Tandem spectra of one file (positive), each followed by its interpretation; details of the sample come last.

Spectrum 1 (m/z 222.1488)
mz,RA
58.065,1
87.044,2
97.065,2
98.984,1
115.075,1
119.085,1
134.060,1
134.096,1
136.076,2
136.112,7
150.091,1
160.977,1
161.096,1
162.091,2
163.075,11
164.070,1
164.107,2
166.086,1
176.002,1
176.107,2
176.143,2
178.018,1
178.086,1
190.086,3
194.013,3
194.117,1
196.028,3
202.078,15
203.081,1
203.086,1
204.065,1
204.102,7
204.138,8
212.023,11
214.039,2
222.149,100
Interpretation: Ion formula probably C13H20NO2+. Retention time: 2.9 min.

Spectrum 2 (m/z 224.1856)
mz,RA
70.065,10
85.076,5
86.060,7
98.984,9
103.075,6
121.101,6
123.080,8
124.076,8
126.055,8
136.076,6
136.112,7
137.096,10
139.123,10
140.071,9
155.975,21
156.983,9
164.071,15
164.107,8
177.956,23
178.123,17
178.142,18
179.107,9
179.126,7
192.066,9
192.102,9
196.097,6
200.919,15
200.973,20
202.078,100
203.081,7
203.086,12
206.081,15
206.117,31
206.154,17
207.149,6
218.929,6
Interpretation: Fragments with one fitting formula: 139.123 C8H15N2+, 85.076 C4H9N2+. Retention time: 2.8 min.

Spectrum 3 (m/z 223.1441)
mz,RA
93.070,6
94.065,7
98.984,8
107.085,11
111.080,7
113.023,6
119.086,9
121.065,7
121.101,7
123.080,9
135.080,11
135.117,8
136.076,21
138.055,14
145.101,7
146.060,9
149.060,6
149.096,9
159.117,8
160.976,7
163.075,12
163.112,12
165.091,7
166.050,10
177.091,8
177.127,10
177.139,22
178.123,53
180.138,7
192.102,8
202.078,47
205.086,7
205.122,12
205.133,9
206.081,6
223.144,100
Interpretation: Losses from the precursor: H2O to 205.133, CH5N to 192.102, CH3NO to 178.123, CH2O2 to 177.139. Fragments with one fitting formula: 165.091 C10H13O2+, 163.112 C11H15O+, 159.117 C12H15+, 149.096 C10H13O+, 145.101 C11H13+, 138.055 C7H8NO2+, 136.076 C8H10NO+, 135.117 C10H15+, 135.080 C9H11O+, 121.065 C8H9O+, 119.086 C9H11+, 111.080 C7H11O+, 107.085 C8H11+, 94.065 C6H8N+, 93.070 C7H9+. Commonly read as 136.076 (tyrosine immonium), though other structures fit. Retention time: 2.8 min.

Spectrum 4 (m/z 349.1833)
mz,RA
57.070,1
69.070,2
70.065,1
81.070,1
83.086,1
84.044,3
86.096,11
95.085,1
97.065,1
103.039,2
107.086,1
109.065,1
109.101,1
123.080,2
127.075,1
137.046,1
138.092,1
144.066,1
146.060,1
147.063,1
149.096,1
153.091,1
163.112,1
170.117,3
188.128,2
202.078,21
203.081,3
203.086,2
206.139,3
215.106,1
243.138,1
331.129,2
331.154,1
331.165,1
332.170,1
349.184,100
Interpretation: Fragments with one fitting formula: 170.117 C9H16NO2+, 163.112 C11H15O+, 109.101 C8H13+, 103.039 C4H7O3+, 95.085 C7H11+, 86.096 C5H12N+, 84.044 C4H6NO+, 83.086 C6H11+, 69.070 C5H9+, 57.070 C4H9+. Commonly read as 86.096 (leucine or isoleucine immonium), though other structures fit. Retention time: 3.0 min.

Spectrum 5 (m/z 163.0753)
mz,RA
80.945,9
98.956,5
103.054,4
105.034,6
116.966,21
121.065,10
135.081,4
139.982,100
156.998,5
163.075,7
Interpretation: Composition C10H11O2+; not identified further. A better scan would help confirm this. Much of the strong signal is not assigned to this ion. Retention time: 2.8 min.

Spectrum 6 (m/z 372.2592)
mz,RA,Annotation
70.065,4,
72.081,4,
89.060,100,C4H9O2+
91.057,3,
98.984,4,
133.086,86,C6H13O3+
177.112,25,C8H17O4+ loss of C8H21NO4
202.078,64,
203.081,7,
203.086,4,
221.138,5,
222.969,4,
224.966,5,
239.149,3,
283.176,5,C12H27O7+ loss of C4H11NO
327.201,71,C14H31O8+ loss of C2H7N
372.260,11,C16H38NO8+ precursor
Interpretation: C16H38NO8+; most likely C16H34O8 as [M+NH4]+. No structure assigned. Likely class: Organooxygen compounds. Retention time: 3.0 min.
Possible structures for C16H34O8 [M+NH4]+ (probability): CCOCCOCCOCCOCCOCCOCCOCCO, p=0.30 | CCC(O)COCCOCCOCCOCCOCCOCCO, p=0.05 | something else, p=0.65

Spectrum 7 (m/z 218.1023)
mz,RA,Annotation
84.044,25,C4H6NO+ loss of C5H10O4
98.060,17,C5H8NO+ loss of C4H8O4
99.044,4,C5H7O2+ loss of C4H9NO3
116.071,33,C5H10NO2+ loss of C4H6O3
126.055,3,
144.066,100,C6H10NO3+ loss of C3H6O2
158.081,20,C7H12NO3+ loss of C2H4O2
165.091,4,
176.092,11,C7H14NO4+ loss of C2H2O
176.933,4,
183.102,18,
186.076,9,C8H12NO4+ loss of CH4O
194.944,16,
202.078,9,
Interpretation: Tentatively 2-(butanoylamino)pentanedioic acid, CCCC(=O)NC(CCC(=O)O)C(=O)O or a related isomer (C9H15NO5, [M+H]+). Likely class: Carboxylic acids and derivatives. Retention time: 2.9 min.
Possible structures for C9H15NO5 [M+H]+ (probability): dimethyl (2S)-2-acetamidopentanedioate, COC(=O)CCC(NC(C)=O)C(=O)OC, p=0.30 | 2-(butanoylamino)pentanedioic acid, CCCC(=O)NC(CCC(=O)O)C(=O)O, p=0.16 | something else, p=0.54

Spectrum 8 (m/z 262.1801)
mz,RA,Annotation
74.060,1,C3H8NO+ loss of C13H16O
84.081,1,C5H10N+ loss of C11H14O2
84.960,1,
86.096,1,C5H12N+ loss of C11H12O2
95.085,1,C7H11+ loss of C9H13NO2
101.060,1,C5H9O2+ loss of C11H15N
102.055,3,C4H8NO2+ loss of C12H16
106.086,1,C4H12NO2+ loss of C12H12
109.065,1,C7H9O+ loss of C9H15NO
111.044,1,C6H7O2+ loss of C10H17N
121.101,1,
123.080,1,
128.070,1,C6H10NO2+ loss of C10H14
137.096,1,
147.104,1,C10H13N+•
169.086,1,
190.097,1,
191.107,1,C12H15O2+ loss of C4H9N
202.078,3,
227.128,1,
240.018,1,
244.108,1,
244.133,1,
245.117,1,
256.882,1,
262.180,100,C16H24NO2+ precursor
Interpretation: Ion formula probably C16H24NO2+. A better scan would help confirm this. Retention time: 2.9 min.

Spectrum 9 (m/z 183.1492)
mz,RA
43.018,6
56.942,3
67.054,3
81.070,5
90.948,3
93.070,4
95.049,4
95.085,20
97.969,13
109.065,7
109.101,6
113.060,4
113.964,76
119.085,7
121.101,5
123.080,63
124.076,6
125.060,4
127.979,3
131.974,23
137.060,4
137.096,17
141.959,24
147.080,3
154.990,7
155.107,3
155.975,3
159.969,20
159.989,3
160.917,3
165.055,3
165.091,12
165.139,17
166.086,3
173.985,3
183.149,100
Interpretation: Ion formula probably C10H19N2O+. A better scan would help confirm this. Retention time: 2.8 min.

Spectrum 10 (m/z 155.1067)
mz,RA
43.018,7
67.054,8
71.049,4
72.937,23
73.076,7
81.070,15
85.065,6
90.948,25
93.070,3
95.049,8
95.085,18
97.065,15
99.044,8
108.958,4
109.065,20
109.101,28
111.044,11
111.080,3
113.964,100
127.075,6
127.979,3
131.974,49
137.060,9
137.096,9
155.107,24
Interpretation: C9H15O2+; most likely C9H14O2 as [M+H]+. No structure assigned. Retention time: 2.8 min.

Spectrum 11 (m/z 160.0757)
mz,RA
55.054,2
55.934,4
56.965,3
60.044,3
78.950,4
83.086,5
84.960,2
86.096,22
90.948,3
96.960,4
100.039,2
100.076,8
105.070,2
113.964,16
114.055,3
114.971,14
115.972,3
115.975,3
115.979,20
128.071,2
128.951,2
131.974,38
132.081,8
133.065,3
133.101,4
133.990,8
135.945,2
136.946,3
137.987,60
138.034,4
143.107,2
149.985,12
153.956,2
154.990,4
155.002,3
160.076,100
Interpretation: Composition C10H10NO+; not identified further. May be an in-source fragment. Much of the strong signal is not assigned to this ion. Retention time: 2.8 min.

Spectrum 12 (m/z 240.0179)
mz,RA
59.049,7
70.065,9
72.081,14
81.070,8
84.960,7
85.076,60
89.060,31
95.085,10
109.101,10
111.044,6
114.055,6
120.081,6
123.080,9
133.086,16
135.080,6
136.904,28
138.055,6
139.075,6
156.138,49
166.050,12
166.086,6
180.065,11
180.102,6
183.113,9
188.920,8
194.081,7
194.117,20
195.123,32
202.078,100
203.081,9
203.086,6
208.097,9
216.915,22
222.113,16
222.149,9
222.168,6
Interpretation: Fragments with one fitting formula: 114.055 C5H8NO2+, 111.044 C6H7O2+, 89.060 C4H9O2+, 72.081 C4H10N+, 70.065 C4H8N+, 59.049 C3H7O+. Commonly read as 89.060 (polyethylene glycol unit), though other structures fit. Retention time: 2.9 min.

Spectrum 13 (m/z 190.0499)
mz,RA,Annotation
115.970,3,
116.966,5,
138.986,10,
139.982,13,
162.055,79,C9H8NO2+ loss of CO
166.981,17,
167.977,28,
172.076,4,
190.050,100,C10H8NO3+ precursor
Interpretation: [M+H]+ of C10H7NO3, probably Kynurenic acid, O=C(O)c1cc(=O)c2ccccc2[nH]1. Likely class: Quinolines and derivatives. Retention time: 2.8 min.
Possible structures for C10H7NO3 [M+H]+ (probability): Kynurenic acid, O=C(O)c1cc(=O)c2ccccc2[nH]1, p=0.74 | something else, p=0.26

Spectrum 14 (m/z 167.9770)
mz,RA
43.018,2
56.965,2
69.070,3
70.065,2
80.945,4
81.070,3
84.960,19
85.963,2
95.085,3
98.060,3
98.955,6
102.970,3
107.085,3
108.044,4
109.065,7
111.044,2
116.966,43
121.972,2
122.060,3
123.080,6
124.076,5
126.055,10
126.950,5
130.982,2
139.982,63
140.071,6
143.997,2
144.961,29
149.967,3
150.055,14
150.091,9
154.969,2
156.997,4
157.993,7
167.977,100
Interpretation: Losses from the precursor: CO to 139.982. Retention time: 2.9 min.

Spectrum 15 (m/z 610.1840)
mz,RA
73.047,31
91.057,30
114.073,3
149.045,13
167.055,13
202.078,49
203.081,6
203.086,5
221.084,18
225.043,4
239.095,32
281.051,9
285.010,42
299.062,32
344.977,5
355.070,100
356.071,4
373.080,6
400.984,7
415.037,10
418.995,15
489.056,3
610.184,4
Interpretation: Likely siloxane background ion. Retention time: 2.8 min.

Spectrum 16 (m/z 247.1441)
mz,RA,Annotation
72.081,3,C4H10N+ loss of C10H9NO2
84.960,3,
85.076,6,C4H9N2+ loss of C10H10O2
95.085,4,C7H11+ loss of C7H8N2O2
97.065,3,C6H9O+ loss of C8H10N2O
107.085,4,C8H11+ loss of C6H8N2O2
109.065,3,C7H9O+ loss of C7H10N2O
119.086,3,C9H11+ loss of C5H8N2O2
121.101,3,
123.080,4,
135.080,4,C9H11O+ loss of C5H8N2O
135.117,3,C10H15+ loss of C4H4N2O2
145.101,4,C11H13+ loss of C3H6N2O2
149.096,4,C10H13O+ loss of C4H6N2O
159.081,4,C11H11O+ loss of C3H8N2O
163.075,16,C10H11O2+ loss of C4H8N2
173.132,5,C13H17+ loss of CH2N2O2
187.075,4,C12H11O2+ loss of C2H8N2
187.087,34,C11H11N2O+ loss of C3H8O
187.112,6,C13H15O+ loss of CH4N2O
188.094,10,C11H12N2O+•
201.127,7,
202.078,41,
203.080,8,
203.086,4,
205.122,4,C13H17O2+ loss of CH2N2
224.899,4,
224.927,3,
229.086,3,
229.097,6,
229.122,5,
229.134,5,C14H17N2O+ loss of H2O
230.117,3,C14H16NO2+ loss of NH3
230.154,5,
242.051,6,
247.144,100,C14H19N2O2+ precursor
Interpretation: Composition C14H19N2O2+; not identified further. A better scan would help confirm this. Retention time: 2.9 min.

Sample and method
Source given for the study: environmental samples
Method: laboratory 19
Material: algae extract
Extract: PPL solid-phase extraction
Data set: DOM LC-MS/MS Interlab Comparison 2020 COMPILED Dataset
